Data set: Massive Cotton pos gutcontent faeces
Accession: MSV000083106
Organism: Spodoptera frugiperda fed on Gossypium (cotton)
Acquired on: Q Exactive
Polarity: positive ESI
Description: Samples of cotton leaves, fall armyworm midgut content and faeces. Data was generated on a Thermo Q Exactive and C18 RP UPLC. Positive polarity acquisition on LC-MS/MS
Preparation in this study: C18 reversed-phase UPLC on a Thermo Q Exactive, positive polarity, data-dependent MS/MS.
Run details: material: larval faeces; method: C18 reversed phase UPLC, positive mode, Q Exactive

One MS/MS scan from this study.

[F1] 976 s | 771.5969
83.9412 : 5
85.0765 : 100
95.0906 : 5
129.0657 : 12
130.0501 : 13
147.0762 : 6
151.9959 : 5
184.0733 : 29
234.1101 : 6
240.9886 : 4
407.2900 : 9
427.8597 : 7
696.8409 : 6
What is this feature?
Fragments with one fitting formula: 147.0762 C5H11N2O3+, 130.0501 C5H8NO3+, 129.0657 C5H9N2O2+, 85.0765 C4H9N2+. No confident formula. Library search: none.
